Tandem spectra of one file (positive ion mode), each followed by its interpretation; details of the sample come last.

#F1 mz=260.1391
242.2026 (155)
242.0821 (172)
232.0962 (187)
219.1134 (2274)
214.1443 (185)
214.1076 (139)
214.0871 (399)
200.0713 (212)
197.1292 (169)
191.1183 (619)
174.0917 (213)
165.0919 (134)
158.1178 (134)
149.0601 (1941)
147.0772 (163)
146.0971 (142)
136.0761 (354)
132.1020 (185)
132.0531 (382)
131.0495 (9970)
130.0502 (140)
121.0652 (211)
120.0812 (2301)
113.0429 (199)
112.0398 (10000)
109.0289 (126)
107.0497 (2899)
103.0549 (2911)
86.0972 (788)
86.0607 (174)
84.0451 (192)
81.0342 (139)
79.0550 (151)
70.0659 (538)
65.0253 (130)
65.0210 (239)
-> Tentative composition C14H18N3O2+. Estimated probability 0.82. Elutes at 7.7 min.
Annotated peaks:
219.1134 C12H15N2O2+ (loss of C2H3N)
191.1183 C11H15N2O+ (loss of C3H3NO)
149.0601 C9H9O2+
131.0495 C9H7O+
120.0812 C8H10N+
112.0398 C5H6NO2+
107.0497 C7H7O+
103.0549 C8H7+
86.0972 C5H12N+
70.0659 C4H8N+

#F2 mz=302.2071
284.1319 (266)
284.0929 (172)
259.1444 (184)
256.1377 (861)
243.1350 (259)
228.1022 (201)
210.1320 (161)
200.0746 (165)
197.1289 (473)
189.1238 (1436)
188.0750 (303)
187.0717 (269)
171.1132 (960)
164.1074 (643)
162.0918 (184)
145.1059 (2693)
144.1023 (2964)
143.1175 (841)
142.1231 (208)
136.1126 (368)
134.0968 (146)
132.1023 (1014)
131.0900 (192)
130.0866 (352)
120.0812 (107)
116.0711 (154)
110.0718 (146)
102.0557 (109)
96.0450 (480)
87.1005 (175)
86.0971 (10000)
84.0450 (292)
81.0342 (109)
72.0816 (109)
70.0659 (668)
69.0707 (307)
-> Likely formula C14H27N3O4 ([M+H]+, ion C14H28N3O4+). Estimated probability 0.78. Elutes at 7.7 min.
Candidates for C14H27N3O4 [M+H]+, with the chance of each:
13% CC(C)CC(N)C(=O)NCC(=O)NC(CC(C)C)C(=O)O
11% Ile-Gly-Ile, CCC(C)C(N)C(=O)NCC(=O)NC(C(=O)O)C(C)CC
7% Ile-Gly-Leu, CCC(C)C(N)C(=O)NCC(=O)NC(CC(C)C)C(=O)O
6% Leu-Gly-Ile, CCC(C)C(NC(=O)CNC(=O)C(N)CC(C)C)C(=O)O
5% Gly-Ile-Leu, CCC(C)C(NC(=O)CN)C(=O)NC(CC(C)C)C(=O)O
58% not listed
Annotated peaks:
197.1289 C10H17N2O2+
189.1238 C8H17N2O3+
171.1132 C8H15N2O2+
164.1074 C10H14NO+
144.1023 C7H14NO2+
132.1023 C6H14NO2+
96.0450 C5H6NO+
86.0971 C5H12N+
70.0659 C4H8N+

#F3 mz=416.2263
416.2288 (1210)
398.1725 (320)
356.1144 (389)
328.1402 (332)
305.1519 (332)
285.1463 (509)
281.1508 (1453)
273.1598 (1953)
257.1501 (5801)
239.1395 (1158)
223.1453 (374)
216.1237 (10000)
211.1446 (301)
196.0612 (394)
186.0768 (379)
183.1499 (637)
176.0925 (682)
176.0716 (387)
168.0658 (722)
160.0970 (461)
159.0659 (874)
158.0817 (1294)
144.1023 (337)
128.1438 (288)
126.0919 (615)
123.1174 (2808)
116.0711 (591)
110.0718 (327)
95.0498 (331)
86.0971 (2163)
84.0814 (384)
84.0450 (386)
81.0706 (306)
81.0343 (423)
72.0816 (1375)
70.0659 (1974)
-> By mass alone: 159.0659 C7H11O4+, 158.0817 C7H12NO3+, 126.0919 C7H12NO+, 123.1174 C9H15+, 116.0711 C5H10NO2+, 86.0971 C5H12N+, 72.0816 C4H10N+, 70.0659 C4H8N+. Commonly read as 86.0971 (leucine or isoleucine immonium), 70.0659 (proline immonium), though other structures fit. Elutes at 7.7 min.

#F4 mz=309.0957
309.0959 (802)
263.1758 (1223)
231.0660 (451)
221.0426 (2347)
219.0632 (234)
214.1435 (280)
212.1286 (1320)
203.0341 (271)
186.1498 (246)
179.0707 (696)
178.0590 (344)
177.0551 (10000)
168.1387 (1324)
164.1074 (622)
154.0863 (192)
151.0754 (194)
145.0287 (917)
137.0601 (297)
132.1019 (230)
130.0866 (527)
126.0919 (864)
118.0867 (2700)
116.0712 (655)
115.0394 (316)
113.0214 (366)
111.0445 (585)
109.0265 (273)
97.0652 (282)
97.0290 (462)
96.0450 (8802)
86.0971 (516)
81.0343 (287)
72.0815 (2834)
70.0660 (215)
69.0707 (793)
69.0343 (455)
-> Tentative composition C15H17O7+. A better scan would help confirm this. Elutes at 7.7 min.

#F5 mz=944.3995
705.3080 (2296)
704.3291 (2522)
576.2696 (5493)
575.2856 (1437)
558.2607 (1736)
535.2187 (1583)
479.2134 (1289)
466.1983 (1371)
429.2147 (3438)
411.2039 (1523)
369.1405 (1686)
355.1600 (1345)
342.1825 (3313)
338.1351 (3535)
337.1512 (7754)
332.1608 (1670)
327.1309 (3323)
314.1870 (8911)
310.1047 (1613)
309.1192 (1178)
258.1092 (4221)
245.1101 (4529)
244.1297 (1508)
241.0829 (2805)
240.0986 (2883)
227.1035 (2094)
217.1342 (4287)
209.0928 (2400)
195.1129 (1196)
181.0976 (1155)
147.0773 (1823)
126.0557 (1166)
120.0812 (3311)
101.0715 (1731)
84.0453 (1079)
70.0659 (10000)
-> By mass alone: 147.0773 C5H11N2O3+, 126.0557 C6H8NO2+, 120.0812 C8H10N+, 101.0715 C4H9N2O+, 70.0659 C4H8N+. Commonly read as 120.0812 (phenylalanine immonium), 70.0659 (proline immonium), though other structures fit. Elutes at 7.7 min.

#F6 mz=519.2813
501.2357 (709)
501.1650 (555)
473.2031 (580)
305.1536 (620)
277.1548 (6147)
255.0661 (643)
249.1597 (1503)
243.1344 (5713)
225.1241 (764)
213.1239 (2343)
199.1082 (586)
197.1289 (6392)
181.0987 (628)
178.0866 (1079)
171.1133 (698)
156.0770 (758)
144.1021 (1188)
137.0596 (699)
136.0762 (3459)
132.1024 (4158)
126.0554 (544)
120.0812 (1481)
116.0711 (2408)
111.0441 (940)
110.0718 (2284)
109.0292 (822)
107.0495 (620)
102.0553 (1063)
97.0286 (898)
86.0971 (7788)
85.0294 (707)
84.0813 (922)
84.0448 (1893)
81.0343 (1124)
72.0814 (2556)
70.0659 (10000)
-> Likely formula C26H38N4O7 ([M+H]+, ion C26H39N4O7+). Estimated probability 0.83. Elutes at 7.7 min.
Annotated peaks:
255.0661 C15H11O4+
243.1344 C11H19N2O4+
225.1241 C11H17N2O3+
213.1239 C10H17N2O3+
199.1082 C9H15N2O3+
197.1289 C10H17N2O2+
181.0987 C9H13N2O2+
178.0866 C10H12NO2+
171.1133 C8H15N2O2+
156.0770 C6H10N3O2+
144.1021 C7H14NO2+
137.0596 C8H9O2+
136.0762 C8H10NO+
132.1024 C6H14NO2+
126.0554 C6H8NO2+
120.0812 C8H10N+
116.0711 C5H10NO2+
111.0441 C6H7O2+
110.0718 C5H8N3+
109.0292 C6H5O2+
107.0495 C7H7O+
102.0553 C4H8NO2+
97.0286 C5H5O2+
86.0971 C5H12N+
85.0294 C4H5O2+
84.0813 C5H10N+
84.0448 C4H6NO+
81.0343 C5H5O+
72.0814 C4H10N+
70.0659 C4H8N+

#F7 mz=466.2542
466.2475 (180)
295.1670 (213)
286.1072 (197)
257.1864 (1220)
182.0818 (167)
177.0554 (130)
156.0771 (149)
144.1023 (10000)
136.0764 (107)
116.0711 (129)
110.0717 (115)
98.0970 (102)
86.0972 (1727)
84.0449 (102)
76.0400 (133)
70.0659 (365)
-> Likely formula C23H35N3O7 ([M+H]+, ion C23H36N3O7+). Estimated probability 0.90. Elutes at 7.7 min.
Annotated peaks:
257.1864 C13H25N2O3+
144.1023 C7H14NO2+
86.0972 C5H12N+

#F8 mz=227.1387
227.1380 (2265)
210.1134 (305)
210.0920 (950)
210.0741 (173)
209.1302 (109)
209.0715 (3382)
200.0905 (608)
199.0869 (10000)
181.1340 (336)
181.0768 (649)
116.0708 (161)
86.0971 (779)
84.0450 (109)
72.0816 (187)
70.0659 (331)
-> Tentative composition C11H19N2O3+. The call may need more than this one scan. Elutes at 7.7 min.

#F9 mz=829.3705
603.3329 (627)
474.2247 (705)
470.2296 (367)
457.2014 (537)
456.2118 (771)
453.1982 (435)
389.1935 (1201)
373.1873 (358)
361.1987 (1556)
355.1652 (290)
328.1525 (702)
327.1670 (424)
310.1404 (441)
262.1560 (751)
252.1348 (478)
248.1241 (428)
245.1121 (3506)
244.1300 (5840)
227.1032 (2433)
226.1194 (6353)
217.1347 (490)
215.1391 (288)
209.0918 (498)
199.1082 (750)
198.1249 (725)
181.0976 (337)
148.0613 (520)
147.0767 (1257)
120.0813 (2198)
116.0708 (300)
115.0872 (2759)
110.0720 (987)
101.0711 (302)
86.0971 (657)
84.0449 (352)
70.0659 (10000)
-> Tentative composition C38H53N8O13+. Estimated probability 0.56. Elutes at 7.7 min.
Annotated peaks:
474.2247 C24H32N3O7+
456.2118 C19H30N5O8+
389.1935 C17H29N2O8+
310.1404 C14H20N3O5+
262.1560 C14H20N3O2+
252.1348 C12H18N3O3+
244.1300 C10H18N3O4+
227.1032 C10H15N2O4+
226.1194 C10H16N3O3+
217.1347 C13H17N2O+
199.1082 C9H15N2O3+
198.1249 C9H16N3O2+
148.0613 C5H10NO4+
147.0767 C5H11N2O3+
120.0813 C8H10N+
115.0872 C5H11N2O+
110.0720 C5H8N3+
86.0971 C5H12N+
70.0659 C4H8N+

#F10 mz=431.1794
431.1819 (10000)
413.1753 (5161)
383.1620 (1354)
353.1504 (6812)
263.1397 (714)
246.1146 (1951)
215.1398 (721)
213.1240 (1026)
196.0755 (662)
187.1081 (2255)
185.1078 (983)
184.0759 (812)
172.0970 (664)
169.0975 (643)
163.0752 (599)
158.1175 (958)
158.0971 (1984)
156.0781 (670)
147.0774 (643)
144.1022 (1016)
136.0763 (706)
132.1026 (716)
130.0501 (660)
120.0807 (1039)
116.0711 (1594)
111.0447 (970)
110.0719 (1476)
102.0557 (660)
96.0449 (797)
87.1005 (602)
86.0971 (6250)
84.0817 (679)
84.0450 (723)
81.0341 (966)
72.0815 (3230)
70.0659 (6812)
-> By mass alone: 169.0975 C8H13N2O2+, 158.0971 C11H12N+, 147.0774 C5H11N2O3+, 144.1022 C7H14NO2+, 136.0763 C8H10NO+, 132.1026 C6H14NO2+, 130.0501 C5H8NO3+, 116.0711 C5H10NO2+, 111.0447 C6H7O2+, 110.0719 C5H8N3+, 102.0557 C4H8NO2+, 96.0449 C5H6NO+, 86.0971 C5H12N+, 84.0817 C5H10N+, 84.0450 C4H6NO+, 81.0341 C5H5O+, 72.0815 C4H10N+, 70.0659 C4H8N+. Commonly read as 110.0719 (histidine immonium), 70.0659 (proline immonium), though other structures fit. Elutes at 7.7 min.

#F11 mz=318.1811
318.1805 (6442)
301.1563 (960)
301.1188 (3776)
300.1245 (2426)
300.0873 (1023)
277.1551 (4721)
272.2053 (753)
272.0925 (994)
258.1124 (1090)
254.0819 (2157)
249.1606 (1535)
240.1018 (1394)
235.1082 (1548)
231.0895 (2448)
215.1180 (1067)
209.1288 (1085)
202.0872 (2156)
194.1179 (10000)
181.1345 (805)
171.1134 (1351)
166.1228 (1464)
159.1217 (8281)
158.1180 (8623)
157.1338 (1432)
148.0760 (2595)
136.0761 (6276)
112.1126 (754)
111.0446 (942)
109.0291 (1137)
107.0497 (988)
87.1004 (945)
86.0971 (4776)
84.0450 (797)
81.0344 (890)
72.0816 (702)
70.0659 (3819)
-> By mass alone: 171.1134 C8H15N2O2+, 158.1180 C8H16NO2+, 157.1338 C8H17N2O+, 148.0760 C9H10NO+, 136.0761 C8H10NO+, 112.1126 C7H14N+, 111.0446 C6H7O2+, 109.0291 C6H5O2+, 107.0497 C7H7O+, 86.0971 C5H12N+, 84.0450 C4H6NO+, 81.0344 C5H5O+, 72.0816 C4H10N+, 70.0659 C4H8N+. Commonly read as 136.0761 (tyrosine immonium), 86.0971 (leucine or isoleucine immonium), 70.0659 (proline immonium), though other structures fit. Elutes at 7.7 min.

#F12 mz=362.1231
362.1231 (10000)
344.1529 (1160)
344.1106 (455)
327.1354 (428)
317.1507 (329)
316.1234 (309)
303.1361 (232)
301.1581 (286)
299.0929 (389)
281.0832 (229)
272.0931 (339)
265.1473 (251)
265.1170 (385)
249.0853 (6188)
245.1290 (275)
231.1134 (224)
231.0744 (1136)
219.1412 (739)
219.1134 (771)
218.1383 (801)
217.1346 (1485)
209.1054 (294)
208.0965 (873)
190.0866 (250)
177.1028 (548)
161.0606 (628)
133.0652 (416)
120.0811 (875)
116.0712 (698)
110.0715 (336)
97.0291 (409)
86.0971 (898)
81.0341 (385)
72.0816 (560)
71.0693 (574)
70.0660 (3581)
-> Tentative composition C18H20NO7+. Estimated probability 0.56. Elutes at 7.7 min.
Annotated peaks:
362.1231 C18H20NO7+ (precursor)
299.0929 C17H15O5+ (loss of CH5NO2)
272.0931 C15H14NO4+ (loss of C3H6O3)
231.0744 C9H13NO6+•
190.0866 C11H12NO2+
161.0606 C10H9O2+
133.0652 C9H9O+
120.0811 C8H10N+
116.0712 C5H10NO2+
97.0291 C5H5O2+
86.0971 C5H12N+
81.0341 C5H5O+
72.0816 C4H10N+
70.0660 C4H8N+

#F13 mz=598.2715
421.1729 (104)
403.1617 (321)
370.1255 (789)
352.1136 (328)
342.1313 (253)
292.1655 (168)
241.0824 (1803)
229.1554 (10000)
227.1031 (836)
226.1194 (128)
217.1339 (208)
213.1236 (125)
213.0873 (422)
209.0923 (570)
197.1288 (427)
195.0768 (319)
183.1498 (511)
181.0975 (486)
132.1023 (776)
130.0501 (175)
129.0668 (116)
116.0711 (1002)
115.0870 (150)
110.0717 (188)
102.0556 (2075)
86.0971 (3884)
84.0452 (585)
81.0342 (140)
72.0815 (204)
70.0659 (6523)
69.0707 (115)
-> By mass alone: 132.1023 C6H14NO2+, 116.0711 C5H10NO2+, 102.0556 C4H8NO2+, 86.0971 C5H12N+, 84.0452 C4H6NO+, 70.0659 C4H8N+. Commonly read as 86.0971 (leucine or isoleucine immonium), 70.0659 (proline immonium), though other structures fit. Elutes at 7.7 min.

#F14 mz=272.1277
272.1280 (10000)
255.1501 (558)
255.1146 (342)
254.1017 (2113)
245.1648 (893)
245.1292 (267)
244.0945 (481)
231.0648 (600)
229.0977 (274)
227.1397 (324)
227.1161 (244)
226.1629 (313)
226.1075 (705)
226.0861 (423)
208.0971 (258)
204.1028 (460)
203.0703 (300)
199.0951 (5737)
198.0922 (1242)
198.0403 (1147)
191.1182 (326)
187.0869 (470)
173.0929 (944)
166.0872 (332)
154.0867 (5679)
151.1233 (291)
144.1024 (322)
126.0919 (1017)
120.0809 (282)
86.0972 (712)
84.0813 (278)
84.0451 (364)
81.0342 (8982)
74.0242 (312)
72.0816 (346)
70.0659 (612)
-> Tentative composition C16H18NO3+. Another ion of the same compound would help confirm this. Estimated probability 0.55. Elutes at 7.7 min.
Annotated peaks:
272.1280 C16H18NO3+ (precursor)
204.1028 C12H14NO2+ (loss of C4H4O)
198.0922 C13H12NO+ (loss of C3H6O2)
154.0867 C8H12NO2+
126.0919 C7H12NO+
86.0972 C5H12N+
84.0451 C4H6NO+
81.0342 C5H5O+
70.0659 C4H8N+

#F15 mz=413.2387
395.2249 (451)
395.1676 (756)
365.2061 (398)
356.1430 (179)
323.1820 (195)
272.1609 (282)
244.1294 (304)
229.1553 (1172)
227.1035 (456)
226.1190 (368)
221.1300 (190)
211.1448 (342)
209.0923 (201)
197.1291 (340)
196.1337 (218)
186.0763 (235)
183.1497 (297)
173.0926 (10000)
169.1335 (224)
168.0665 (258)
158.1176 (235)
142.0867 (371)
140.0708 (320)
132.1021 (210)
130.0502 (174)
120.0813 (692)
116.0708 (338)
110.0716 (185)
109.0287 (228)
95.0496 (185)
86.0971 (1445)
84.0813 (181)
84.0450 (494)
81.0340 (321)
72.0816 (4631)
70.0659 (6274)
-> Formula candidates: C19H33N4O6+ 0.76. If right, neutral C19H32N4O6, [M+H]+. Assuming C19H33N4O6+: main product ions: 229.1553 C11H21N2O3+, 227.1035 C10H15N2O4+, 173.0926 C7H13N2O3+, 120.0813 C8H10N+, 86.0971 C5H12N+, 84.0450 C4H6NO+, 72.0816 C4H10N+, 70.0659 C4H8N+. Elutes at 7.7 min.

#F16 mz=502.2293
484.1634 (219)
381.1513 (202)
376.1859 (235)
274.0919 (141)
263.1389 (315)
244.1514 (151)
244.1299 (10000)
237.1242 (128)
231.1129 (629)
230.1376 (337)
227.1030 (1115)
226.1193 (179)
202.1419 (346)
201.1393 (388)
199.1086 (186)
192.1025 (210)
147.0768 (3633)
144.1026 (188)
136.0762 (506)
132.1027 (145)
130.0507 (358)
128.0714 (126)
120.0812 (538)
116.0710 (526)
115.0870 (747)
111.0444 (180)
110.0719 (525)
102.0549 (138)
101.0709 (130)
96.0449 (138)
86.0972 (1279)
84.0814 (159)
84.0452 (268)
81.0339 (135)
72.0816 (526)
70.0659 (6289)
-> Tentatively NC(=O)CCC(NC(=O)C1CCCN1C(=O)C(Cc1ccccc1)NC(=O)C1CCC(=O)N1)C(=O)O or a related isomer (C24H31N5O7, [M+H]+). Likely class: Polypeptides. Estimated probability 0.70. Elutes at 7.7 min.
Candidates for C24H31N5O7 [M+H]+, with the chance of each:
70% NC(=O)CCC(NC(=O)C1CCCN1C(=O)C(Cc1ccccc1)NC(=O)C1CCC(=O)N1)C(=O)O
30% not listed
Annotated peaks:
244.1299 C10H18N3O4+
227.1030 C10H15N2O4+
147.0768 C5H11N2O3+
136.0762 C8H10NO+
120.0812 C8H10N+
116.0710 C5H10NO2+
115.0870 C5H11N2O+
110.0719 C5H8N3+
86.0972 C5H12N+
72.0816 C4H10N+
70.0659 C4H8N+

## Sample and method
Source given for the study: cereal vinegar sediment (food)
MS platform: Q Exactive HF-X
Preparation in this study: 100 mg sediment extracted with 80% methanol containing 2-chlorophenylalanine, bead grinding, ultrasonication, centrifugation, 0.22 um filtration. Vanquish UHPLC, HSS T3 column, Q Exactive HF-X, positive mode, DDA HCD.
Method: positive mode, HSS T3, Q Exactive HF-X
Extract: 80% methanol
Material: cereal vinegar sediment
Study: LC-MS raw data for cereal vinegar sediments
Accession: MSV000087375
